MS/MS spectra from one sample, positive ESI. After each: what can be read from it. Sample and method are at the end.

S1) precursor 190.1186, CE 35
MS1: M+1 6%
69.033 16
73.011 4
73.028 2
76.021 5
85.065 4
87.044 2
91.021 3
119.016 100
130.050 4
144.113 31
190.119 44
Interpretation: Tentative composition C7H16N3O3+. Much of the strong signal is not assigned to this ion. RT 68 s.

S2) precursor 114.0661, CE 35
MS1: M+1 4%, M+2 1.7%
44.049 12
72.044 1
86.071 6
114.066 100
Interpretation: C4H8N3O+; most likely C4H7N3O as [M+H]+. No structure assigned. (p = 0.80). RT 67 s.
Peaks:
114.066: C4H8N3O+ precursor
86.071: C3H8N3+ loss of CO
72.044: C3H6NO+ loss of CH2N2
44.049: C2H6N+ loss of C2H2N2O
Chance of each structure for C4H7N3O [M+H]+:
Creatinine, CN1CC(=O)NC1=N, p=36%
something else, p=64%

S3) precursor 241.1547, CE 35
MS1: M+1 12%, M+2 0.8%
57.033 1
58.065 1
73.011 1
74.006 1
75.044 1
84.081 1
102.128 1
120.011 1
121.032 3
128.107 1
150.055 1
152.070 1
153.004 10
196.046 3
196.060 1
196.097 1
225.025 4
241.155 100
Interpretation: Tentative composition C12H21N2O3+. A better scan would help confirm this. RT 68 s.

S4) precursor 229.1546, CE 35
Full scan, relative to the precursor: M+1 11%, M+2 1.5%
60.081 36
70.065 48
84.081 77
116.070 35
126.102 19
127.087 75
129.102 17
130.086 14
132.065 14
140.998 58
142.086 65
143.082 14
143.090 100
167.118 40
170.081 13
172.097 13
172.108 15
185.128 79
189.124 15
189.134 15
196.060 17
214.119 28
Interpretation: Composition C11H21N2O3+; not identified further. Likely class: Carboxylic acids and derivatives. A better scan would help confirm this. (p = 0.97). RT 68 s.
Peaks:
189.124: C8H17N2O3+ loss of C3H4
185.128: C9H17N2O2+ loss of C2H4O
172.097: C8H14NO3+ loss of C3H7N
170.081: C8H12NO3+ loss of C3H9N
167.118: C9H15N2O+ loss of C2H6O2
143.082: C6H11N2O2+ loss of C5H10O
142.086: C7H12NO2+ loss of C4H9NO
132.065: C5H10NO3+ loss of C6H11N
130.086: C6H12NO2+ loss of C5H9NO
129.102: C6H13N2O+
127.087: C6H11N2O+
116.070: C5H10NO2+
84.081: C5H10N+
70.065: C4H8N+
60.081: C3H10N+

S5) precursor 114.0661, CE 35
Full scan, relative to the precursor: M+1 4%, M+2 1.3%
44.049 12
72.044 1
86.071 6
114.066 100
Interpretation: C4H8N3O+; most likely C4H7N3O as [M+H]+. No structure assigned. (p = 0.81). RT 68 s.
Peaks:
114.066: C4H8N3O+ precursor
86.071: C3H8N3+ loss of CO
72.044: C3H6NO+ loss of CH2N2
44.049: C2H6N+ loss of C2H2N2O
Chance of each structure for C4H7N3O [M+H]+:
Creatinine, CN1CC(=O)NC1=N, p=36%
something else, p=64%

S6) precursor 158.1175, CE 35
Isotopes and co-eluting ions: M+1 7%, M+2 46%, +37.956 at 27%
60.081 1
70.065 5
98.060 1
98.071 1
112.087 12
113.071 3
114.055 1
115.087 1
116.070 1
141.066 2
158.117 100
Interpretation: C8H16NO2+; most likely C8H15NO2 as [M+H]+. No structure assigned. RT 67 s.

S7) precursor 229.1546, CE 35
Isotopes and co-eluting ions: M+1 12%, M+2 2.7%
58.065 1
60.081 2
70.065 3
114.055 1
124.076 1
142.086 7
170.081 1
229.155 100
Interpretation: [M]+ of C11H21N2O3, probably Tmap, CC(C(=O)N1CCCC1C(=O)[O-])[N+](C)(C)C. Likely class: Carboxylic acids and derivatives. (p = 0.71). RT 68 s.
Peaks:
229.155: C11H21N2O3+ precursor
170.081: C8H12NO3+ loss of C3H9N
142.086: C7H12NO2+ loss of C4H9NO
124.076: C7H10NO+
114.055: C5H8NO2+
70.065: C4H8N+ pyrrolinium (proline/pyrrolidine immonium)
60.081: C3H10N+ protonated trimethylamine
58.065: C3H8N+
Chance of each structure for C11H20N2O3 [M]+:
Tmap, CC(C(=O)N1CCCC1C(=O)[O-])[N+](C)(C)C, p=71%
something else, p=29%

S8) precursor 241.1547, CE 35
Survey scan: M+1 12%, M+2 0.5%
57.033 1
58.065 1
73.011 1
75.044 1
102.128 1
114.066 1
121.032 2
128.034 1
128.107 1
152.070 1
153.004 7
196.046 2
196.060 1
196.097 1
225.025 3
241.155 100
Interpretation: Tentative composition C12H21N2O3+. A better scan would help confirm this. RT 67 s.

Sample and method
MS platform: Thermo Orbitrap Exploris 480
Preparation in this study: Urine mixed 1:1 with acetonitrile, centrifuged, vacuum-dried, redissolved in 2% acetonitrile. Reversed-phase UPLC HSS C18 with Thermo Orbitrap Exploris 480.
Run type: pooled QC
Sample: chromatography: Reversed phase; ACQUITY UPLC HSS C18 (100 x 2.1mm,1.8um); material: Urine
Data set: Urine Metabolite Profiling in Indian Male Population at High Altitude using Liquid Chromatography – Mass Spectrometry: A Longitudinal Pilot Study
